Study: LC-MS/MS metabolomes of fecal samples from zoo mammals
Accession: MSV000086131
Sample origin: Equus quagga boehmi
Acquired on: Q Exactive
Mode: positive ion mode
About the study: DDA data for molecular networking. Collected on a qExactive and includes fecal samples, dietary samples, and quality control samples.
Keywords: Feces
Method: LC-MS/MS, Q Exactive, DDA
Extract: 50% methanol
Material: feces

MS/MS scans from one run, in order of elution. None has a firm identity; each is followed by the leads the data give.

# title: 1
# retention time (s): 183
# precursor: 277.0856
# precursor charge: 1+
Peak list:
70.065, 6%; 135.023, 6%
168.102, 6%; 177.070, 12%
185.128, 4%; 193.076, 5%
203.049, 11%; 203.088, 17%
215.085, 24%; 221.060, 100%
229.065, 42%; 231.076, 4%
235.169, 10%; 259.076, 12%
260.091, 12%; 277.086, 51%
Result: Tentative formulas, best first: C18H13O3+, score 0.55. Under C18H13O3+: peaks explained: 259.076 C18H11O2+, 229.065 C17H9O+, 221.060 C15H9O2+, 215.085 C17H11+, 177.070 C14H9+. Neutral losses: H2O to 259.076.

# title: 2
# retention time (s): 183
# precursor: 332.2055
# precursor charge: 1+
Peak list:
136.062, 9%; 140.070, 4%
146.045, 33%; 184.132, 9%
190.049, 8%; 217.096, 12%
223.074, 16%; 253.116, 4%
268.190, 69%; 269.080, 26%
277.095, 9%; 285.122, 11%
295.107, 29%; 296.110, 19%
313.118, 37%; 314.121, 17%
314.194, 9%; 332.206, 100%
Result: Tentative composition C16H30NO6+.

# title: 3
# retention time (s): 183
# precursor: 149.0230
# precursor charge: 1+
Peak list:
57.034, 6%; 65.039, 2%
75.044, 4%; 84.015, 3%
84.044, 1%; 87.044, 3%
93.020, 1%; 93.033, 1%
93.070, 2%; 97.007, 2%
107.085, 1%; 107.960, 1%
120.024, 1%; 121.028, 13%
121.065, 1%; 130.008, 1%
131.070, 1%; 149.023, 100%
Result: Tentative composition C8H5O3+.

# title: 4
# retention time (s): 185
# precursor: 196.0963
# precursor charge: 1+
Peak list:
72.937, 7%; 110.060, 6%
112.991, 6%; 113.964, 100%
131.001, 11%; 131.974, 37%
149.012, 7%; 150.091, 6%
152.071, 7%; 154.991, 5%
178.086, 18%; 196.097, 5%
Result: Composition C10H14NO3+; not identified further. This scan alone may not settle the call. Some main peaks are unassigned, so the spectrum may be mixed.

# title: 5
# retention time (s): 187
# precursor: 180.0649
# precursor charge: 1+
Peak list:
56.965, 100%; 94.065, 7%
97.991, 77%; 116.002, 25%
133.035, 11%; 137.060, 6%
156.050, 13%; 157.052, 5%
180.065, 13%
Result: Composition C9H10NO3+; not identified further. This scan alone may not settle the call. Some main peaks are unassigned, so the spectrum may be mixed.

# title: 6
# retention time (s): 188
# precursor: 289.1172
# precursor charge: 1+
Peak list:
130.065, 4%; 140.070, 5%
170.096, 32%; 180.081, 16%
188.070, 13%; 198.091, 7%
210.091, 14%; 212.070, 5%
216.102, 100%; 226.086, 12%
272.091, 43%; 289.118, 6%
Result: Tentatively O=C(O)CCC1NC(C(=O)O)Cc2c1[nH]c1ccccc21 (C15H16N2O4, [M+H]+). (p = 0.59).
Annotated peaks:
130.065: C9H8N+
140.070: C7H10NO2+
170.096: C12H12N+
180.081: C13H10N+
188.070: C11H10NO2+
198.091: C13H12NO+ loss of C2H5NO3
210.091: C14H12NO+ loss of CH5NO3
212.070: C13H10NO2+ loss of C2H7NO2
216.102: C13H14NO2+ loss of C2H3NO2
226.086: C14H12NO2+ loss of CH5NO2
272.091: C15H14NO4+ loss of NH3
289.118: C15H17N2O4+ precursor
Candidates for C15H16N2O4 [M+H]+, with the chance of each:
O=C(O)CCC1NC(C(=O)O)Cc2c1[nH]c1ccccc21 59%
O=C(O)CCC1(C(=O)O)NCCc2c1[nH]c1ccccc21 4%
other 37%

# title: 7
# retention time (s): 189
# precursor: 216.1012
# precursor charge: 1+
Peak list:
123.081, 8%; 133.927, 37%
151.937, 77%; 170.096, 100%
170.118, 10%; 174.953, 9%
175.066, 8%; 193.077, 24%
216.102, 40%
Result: Likely formula C13H13NO2 ([M+H]+, ion C13H14NO2+).

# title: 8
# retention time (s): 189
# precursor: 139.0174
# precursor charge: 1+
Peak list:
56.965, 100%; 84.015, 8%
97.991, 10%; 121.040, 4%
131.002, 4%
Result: Probably not a sample metabolite as such: calcium adduct ion, CaC4H7N2O+. (p = 0.92)

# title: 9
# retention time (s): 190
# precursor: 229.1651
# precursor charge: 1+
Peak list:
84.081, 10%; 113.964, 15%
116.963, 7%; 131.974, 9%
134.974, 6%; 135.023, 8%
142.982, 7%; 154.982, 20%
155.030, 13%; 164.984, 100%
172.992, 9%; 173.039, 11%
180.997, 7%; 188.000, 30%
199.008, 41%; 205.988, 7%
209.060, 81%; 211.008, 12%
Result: Tentative composition C10H21N4O2+. The call may need more than this one scan. Some main peaks are unassigned, so the spectrum may be mixed.

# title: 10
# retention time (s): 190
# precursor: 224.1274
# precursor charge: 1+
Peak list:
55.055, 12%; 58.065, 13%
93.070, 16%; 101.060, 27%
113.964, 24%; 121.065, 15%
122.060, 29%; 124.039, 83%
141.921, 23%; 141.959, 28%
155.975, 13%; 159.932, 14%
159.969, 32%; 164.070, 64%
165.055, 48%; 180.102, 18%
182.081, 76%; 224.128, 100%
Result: Tentative composition C12H18NO3+. (p = 0.78).
Annotated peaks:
55.055: C4H7+
58.065: C3H8N+
93.070: C7H9+
101.060: C5H9O2+
121.065: C8H9O+
122.060: C7H8NO+
124.039: C6H6NO2+
164.070: C9H10NO2+ loss of C3H8O
165.055: C9H9O3+ loss of C3H9N
180.102: C10H14NO2+ loss of C2H4O
182.081: C9H12NO3+ loss of C3H6
224.128: C12H18NO3+ precursor

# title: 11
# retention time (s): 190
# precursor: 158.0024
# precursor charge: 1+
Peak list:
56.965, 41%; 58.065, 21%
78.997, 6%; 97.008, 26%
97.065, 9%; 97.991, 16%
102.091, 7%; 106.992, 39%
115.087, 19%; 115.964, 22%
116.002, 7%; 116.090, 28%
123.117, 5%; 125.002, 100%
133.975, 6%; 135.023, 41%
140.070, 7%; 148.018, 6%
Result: Probably not a sample metabolite as such: calcium adduct ion, CaC6H4N3+. (p = 0.63)

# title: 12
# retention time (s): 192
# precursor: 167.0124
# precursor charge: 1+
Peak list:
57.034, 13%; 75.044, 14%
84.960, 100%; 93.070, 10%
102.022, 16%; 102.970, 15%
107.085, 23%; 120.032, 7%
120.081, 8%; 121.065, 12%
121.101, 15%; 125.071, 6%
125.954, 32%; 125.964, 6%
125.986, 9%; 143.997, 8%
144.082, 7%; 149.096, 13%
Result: Probably not a sample metabolite as such: calcium adduct ion, CaC5H7N2O2+. This scan alone may not settle the call. (p = 0.84)

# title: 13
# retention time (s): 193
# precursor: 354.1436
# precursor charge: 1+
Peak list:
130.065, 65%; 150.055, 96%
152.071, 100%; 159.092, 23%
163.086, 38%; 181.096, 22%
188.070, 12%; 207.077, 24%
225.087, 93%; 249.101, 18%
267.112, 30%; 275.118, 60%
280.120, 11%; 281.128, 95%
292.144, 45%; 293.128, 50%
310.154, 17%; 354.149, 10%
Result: Likely formula C19H19N3O4 ([M+H]+, ion C19H20N3O4+). (p = 0.86).
Annotated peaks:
130.065: C9H8N+
150.055: C8H8NO2+
152.071: C8H10NO2+
159.092: C10H11N2+
163.086: C9H11N2O+
181.096: C9H13N2O2+
188.070: C11H10NO2+
207.077: C10H11N2O3+
225.087: C10H13N2O4+
267.112: C16H15N2O2+ loss of C3H5NO2
275.118: C18H15N2O+ loss of CH5NO3
280.120: C17H16N2O2+•
281.128: C17H17N2O2+ loss of C2H3NO2
292.144: C18H18N3O+ loss of CH2O3
293.128: C18H17N2O2+ loss of CH3NO2
354.149: C19H20N3O4+ precursor
Candidates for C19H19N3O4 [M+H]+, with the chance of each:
Cc1ncc(CO)c(C2NC(C(=O)O)Cc3c2[nH]c2ccccc32)c1O 46%
Cc1ncc(CO)c(C=NC(Cc2c[nH]c3ccccc23)C(=O)O)c1O 9%
O=C(O)C1=CC(=CC=NC(Cc2c[nH]c3ccccc23)C(=O)O)CCN1 3%
other 42%

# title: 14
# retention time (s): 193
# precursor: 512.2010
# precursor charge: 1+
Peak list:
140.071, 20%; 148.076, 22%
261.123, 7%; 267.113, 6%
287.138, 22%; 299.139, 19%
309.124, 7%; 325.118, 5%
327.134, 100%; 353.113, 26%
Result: Tentative composition C26H30N3O8+. (p = 0.75).
Annotated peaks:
140.071: C7H10NO2+
148.076: C9H10NO+
261.123: C14H17N2O3+
267.113: C16H15N2O2+
287.138: C16H19N2O3+
299.139: C17H19N2O3+
309.124: C18H17N2O3+
325.118: C18H17N2O4+
327.134: C18H19N2O4+
353.113: C19H17N2O5+

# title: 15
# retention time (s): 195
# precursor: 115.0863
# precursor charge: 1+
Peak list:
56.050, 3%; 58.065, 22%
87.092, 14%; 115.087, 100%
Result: Tentatively 1,3-Dimethyl-2-imidazolidinone, CN1CCN(C)C1=O (C5H10N2O, [M+H]+). (p = 0.68).
Annotated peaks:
56.050: C3H6N+ loss of C2H5NO
58.065: C3H8N+ loss of C2H3NO
87.092: C4H11N2+ loss of CO
115.087: C5H11N2O+ precursor
Candidates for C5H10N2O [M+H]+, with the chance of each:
1,3-Dimethyl-2-imidazolidinone, CN1CCN(C)C1=O 68%
1-methylpiperazin-2-one, CN1CCNCC1=O 7%
other 25%

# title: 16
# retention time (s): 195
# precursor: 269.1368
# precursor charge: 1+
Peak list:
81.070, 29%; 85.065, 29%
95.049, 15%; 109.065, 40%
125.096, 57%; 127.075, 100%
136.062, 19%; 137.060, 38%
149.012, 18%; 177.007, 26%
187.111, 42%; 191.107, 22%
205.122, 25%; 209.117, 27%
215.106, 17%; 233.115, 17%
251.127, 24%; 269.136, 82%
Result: Neutral losses: H2O to 251.127, 3 H2O to 215.106, C2H4O2 to 209.117, CH2O2 + H2O to 205.122. Small ions: 137.060 C8H9O2+, 136.062 C5H6N5+, 127.075 C7H11O2+, 125.096 C8H13O+, 109.065 C7H9O+, 95.049 C6H7O+, 85.065 C5H9O+, 81.070 C6H9+. Commonly read as 136.062 (protonated adenine), though other structures fit.

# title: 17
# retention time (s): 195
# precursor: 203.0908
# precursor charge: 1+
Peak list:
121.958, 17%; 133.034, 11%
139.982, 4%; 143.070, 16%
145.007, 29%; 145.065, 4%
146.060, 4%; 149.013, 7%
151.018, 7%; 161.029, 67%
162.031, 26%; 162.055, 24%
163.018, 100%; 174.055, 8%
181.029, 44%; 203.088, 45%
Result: Neutral losses: C2H4O2 to 143.070. Small ions: 143.070 C7H11O3+.

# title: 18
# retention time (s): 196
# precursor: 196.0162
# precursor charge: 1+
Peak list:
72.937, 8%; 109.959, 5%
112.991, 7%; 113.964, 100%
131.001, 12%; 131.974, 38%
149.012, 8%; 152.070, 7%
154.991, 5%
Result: Probably not a sample metabolite as such: iron adduct ion, FeC6H10N3O+. (p = 0.86)

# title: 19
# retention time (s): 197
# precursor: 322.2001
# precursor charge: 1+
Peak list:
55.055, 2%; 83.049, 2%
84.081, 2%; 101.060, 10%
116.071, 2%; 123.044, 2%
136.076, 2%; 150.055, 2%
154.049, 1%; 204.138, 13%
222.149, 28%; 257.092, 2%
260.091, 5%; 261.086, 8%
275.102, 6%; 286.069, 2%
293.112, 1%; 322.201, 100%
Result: Tentative composition C18H28NO4+. This scan alone may not settle the call. (p = 0.75).
Annotated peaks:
55.055: C4H7+
83.049: C5H7O+
84.081: C5H10N+
101.060: C5H9O2+
116.071: C5H10NO2+
123.044: C7H7O2+
136.076: C8H10NO+
150.055: C8H8NO2+
154.049: C7H8NO3+
204.138: C13H18NO+
222.149: C13H20NO2+
322.201: C18H28NO4+ precursor

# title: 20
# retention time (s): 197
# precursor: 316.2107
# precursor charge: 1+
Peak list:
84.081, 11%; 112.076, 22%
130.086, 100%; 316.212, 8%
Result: Likely formula C16H29NO5 ([M+H]+, ion C16H30NO5+). (p = 0.73).
Annotated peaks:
84.081: C5H10N+
112.076: C6H10NO+
130.086: C6H12NO2+
316.212: C16H30NO5+ precursor

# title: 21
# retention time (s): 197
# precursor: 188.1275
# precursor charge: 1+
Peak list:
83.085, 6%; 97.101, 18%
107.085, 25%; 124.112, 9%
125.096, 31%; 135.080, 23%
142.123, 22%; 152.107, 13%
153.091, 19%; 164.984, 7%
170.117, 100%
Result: Tentatively 9-amino-9-oxononanoic acid, NC(=O)CCCCCCCC(=O)O (C9H17NO3, [M+H]+). Likely class: Fatty Acyls. (p = 0.53).
Annotated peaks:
83.085: C6H11+
97.101: C7H13+ loss of C2H5NO3
107.085: C8H11+ loss of CH7NO3
124.112: C8H14N+ loss of CH2O2 + H2O
125.096: C8H13O+ loss of CH5NO2
135.080: C9H11O+ loss of 2 H2O + NH3
142.123: C8H16NO+ loss of CH2O2
152.107: C9H14NO+ loss of 2 H2O
153.091: C9H13O2+ loss of H2O + NH3
170.117: C9H16NO2+ loss of H2O
Candidates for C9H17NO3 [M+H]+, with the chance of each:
9-amino-9-oxononanoic acid, NC(=O)CCCCCCCC(=O)O 53%
8-amino-7-oxononanoic acid, CC(N)C(=O)CCCCCC(=O)O 7%
8-amino-2-methyl-8-oxooctanoic acid, CC(CCCCCC(N)=O)C(=O)O 5%
other 35%

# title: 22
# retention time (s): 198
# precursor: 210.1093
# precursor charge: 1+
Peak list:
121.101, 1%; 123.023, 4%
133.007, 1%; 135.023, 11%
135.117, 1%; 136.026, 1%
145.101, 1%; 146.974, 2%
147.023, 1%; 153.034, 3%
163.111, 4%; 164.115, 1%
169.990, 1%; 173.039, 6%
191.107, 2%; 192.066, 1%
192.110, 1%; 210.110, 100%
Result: Composition C9H17NNaO3+; not identified further. Another ion of the same compound would help confirm this.

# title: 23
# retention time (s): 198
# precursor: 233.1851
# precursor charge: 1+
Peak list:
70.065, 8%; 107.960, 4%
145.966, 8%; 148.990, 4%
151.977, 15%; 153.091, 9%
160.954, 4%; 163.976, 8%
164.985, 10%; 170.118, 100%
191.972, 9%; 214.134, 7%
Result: Tentative composition C11H25N2O3+. Another ion of the same compound would help confirm this. (p = 0.82).
Annotated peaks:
70.065: C4H8N+
170.118: C9H16NO2+ loss of C2H9NO

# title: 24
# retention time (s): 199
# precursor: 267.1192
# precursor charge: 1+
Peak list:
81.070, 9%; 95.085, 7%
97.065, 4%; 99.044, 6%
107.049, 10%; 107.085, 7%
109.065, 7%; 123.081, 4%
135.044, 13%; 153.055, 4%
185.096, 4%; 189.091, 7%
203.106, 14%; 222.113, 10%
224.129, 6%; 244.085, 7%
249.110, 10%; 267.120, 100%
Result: Composition C12H20NaO5+; not identified further. Another ion of the same compound would help confirm this. (p = 0.91).
Annotated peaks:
81.070: C6H9+
95.085: C7H11+
97.065: C6H9O+
99.044: C5H7O2+
107.049: C7H7O+
107.085: C8H11+
109.065: C7H9O+
123.081: C8H11O+
135.044: C8H7O2+
153.055: C8H9O3+
189.091: C12H13O2+ loss of H7NaO3
249.110: C12H18NaO4+ loss of H2O
267.120: C12H20NaO5+ precursor

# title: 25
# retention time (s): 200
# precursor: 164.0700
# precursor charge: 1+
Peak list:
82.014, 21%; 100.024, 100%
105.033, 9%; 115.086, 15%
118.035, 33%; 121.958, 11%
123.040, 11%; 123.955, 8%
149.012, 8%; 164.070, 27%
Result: Tentative composition C9H10NO2+. Another ion of the same compound would help confirm this. Some main peaks are unassigned, so the spectrum may be mixed.
